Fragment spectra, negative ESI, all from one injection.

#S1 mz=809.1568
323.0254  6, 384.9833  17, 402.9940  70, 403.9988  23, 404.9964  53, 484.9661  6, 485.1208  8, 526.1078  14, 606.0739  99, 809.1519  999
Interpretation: Best ion formula, uncertain: C25H39N4O22P2-. Estimated probability 0.69. Retention 7.4 min.
Chance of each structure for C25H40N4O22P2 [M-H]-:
CC(=O)NC1C(OC2C(O)C(CO)OC(OP(=O)(O)OP(=O)(O)OCC3OC(n4ccc(=O)[nH]c4=O)C(O)C3O)C2NC(C)=O)OC(CO)C(O)C1O (0.24)
CC(=O)NC1C(OC2C(CO)OC(OP(=O)(O)OP(=O)(O)OCC3OC(n4ccc(=O)[nH]c4=O)C(O)C3O)C(NC(C)=O)C2O)OC(CO)C(O)C1O (0.18)
other (0.58)
Peak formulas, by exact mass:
606.0739: C17H26N3O17P2-
809.1519: precursor

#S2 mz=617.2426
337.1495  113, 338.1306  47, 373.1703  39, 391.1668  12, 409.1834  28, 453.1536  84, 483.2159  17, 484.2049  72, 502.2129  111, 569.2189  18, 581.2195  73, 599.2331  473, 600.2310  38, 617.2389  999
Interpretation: Mass differences fit H2O to 599.2331, 2 H2O to 581.2195. Formula candidates: C36H33N4O6- 0.11. Retention 7.4 min.

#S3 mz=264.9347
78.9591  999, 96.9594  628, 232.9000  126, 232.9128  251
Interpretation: Reads as inorganic or metal-containing ion. Estimated probability 0.80. Retention 7.4 min.

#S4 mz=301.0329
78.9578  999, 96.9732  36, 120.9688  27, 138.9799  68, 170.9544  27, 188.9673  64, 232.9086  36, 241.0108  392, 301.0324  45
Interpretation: Best ion formula, uncertain: C8H14O10P-. Estimated probability 0.58. Retention 7.4 min.
Peak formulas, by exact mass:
78.9578: O3P-
138.9799: C2H4O5P-
241.0108: C6H10O8P-
301.0324: precursor

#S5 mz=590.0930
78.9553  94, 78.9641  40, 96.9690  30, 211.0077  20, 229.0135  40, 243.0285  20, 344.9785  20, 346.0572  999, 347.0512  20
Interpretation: C16H26N5O15P2-; most likely C15H25N5O13P2 as [M+HCOO]-. No structure assigned. Estimated probability 0.82. Retention 7.4 min.
Chance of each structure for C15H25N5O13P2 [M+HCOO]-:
CC(O)C(O)C(O)COP(=O)(O)OP(=O)(O)OCC1OC(n2cnc3c(N)ncnc32)C(O)C1O (0.46)
other (0.54)

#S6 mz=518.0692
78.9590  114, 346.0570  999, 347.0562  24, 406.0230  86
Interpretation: Unknown. Retention 7.4 min.

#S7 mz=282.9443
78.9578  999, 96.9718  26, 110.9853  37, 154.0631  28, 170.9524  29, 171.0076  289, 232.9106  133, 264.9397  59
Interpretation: Reads as inorganic or metal-containing ion. Estimated probability 0.80. Retention 7.5 min.

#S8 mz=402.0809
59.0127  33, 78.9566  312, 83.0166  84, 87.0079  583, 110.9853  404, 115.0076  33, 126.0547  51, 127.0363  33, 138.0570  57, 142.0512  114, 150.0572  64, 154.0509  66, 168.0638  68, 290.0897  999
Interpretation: Best ion formula, uncertain: C12H21NO12P-. Likely class: Organooxygen compounds. Estimated probability 0.83. Retention 7.5 min.
Peak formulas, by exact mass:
87.0079: C3H3O3-
110.9853: CH4O4P-
126.0547: C6H8NO2-
138.0570: C7H8NO2-
142.0512: C6H8NO3-
150.0572: C8H8NO2-
154.0509: C7H8NO3-
290.0897: C11H16NO8-

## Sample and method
Species: Homo sapiens
Mass spectrometer: ABI Sciex 6600 TripleTOF
Strain: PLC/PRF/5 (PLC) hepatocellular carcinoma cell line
Material: Cultured cells
Genotype: wild type
Sample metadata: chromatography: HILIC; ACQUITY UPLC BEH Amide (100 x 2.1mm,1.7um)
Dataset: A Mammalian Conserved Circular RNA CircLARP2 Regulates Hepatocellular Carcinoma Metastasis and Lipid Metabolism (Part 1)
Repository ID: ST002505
